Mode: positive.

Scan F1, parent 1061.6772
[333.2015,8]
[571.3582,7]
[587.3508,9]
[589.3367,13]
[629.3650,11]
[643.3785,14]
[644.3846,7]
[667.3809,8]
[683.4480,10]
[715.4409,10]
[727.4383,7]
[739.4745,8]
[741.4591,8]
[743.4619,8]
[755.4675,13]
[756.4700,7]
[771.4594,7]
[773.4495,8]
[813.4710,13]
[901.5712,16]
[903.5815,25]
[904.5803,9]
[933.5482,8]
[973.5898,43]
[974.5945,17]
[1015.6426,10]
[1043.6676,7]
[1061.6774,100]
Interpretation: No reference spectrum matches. No formula scored well. Mass differences fit H2O to 1043.6676, C2H6O to 1015.6426. Observed at 8.2 min.

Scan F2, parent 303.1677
[114.0597,4]
[119.0903,4]
[120.0582,4]
[120.0844,21]
[121.0278,4] C7H5O2+
[128.1007,4]
[130.0522,8]
[144.0508,4]
[149.0103,4]
[155.0861,7] C12H11+
[185.0752,4]
[185.0979,4]
[187.1451,100]
[188.1435,6] C13H18N+
[189.0516,4] C9H10NaO3+
[195.1198,6]
[199.0764,4]
[202.1073,6]
[211.0658,8]
[215.1378,20] C8H20N2NaO3+
[216.1441,5]
[217.1288,6]
[224.9237,4]
[229.0912,5]
[244.1299,7] C13H19NNaO2+
[287.1711,4]
[301.1509,4]
[301.2114,19]
Interpretation: Tentative composition C15H24N2NaO3+. Observed at 3.0 min.

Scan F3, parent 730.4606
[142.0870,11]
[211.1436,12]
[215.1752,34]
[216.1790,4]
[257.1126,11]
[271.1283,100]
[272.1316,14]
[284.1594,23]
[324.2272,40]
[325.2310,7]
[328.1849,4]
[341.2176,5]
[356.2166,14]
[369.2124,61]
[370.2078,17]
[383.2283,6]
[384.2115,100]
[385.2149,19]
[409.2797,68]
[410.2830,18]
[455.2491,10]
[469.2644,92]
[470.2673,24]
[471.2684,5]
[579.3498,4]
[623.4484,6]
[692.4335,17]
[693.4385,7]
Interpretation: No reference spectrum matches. Candidate ion formulas, none certain: C38H65N3NaO9+, score 0.09. Low-mass fragments fit 142.0870 C7H12NO2+. Observed at 6.2 min.

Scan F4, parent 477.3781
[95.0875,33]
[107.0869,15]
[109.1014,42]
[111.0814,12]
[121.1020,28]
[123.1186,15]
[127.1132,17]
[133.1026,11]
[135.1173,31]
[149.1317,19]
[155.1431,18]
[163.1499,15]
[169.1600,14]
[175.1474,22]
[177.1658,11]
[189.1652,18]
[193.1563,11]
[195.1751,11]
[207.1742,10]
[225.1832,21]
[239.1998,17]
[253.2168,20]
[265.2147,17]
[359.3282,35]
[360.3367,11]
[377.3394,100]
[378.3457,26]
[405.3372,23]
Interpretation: Tentative composition C26H53O7+. This ion alone may not settle the call. Observed at 5.2 min.

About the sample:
Organism or sample type: Trachymyrmex septentrionalis fungus garden with fungus
Mass spectrometer: maXis
Study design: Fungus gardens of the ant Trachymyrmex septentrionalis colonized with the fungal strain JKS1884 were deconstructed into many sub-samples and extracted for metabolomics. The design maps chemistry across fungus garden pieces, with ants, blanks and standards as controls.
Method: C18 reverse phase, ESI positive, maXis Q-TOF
Extract: dichloromethane-methanol 2:1
Strain: JKS1884
Material: fungus garden
Title: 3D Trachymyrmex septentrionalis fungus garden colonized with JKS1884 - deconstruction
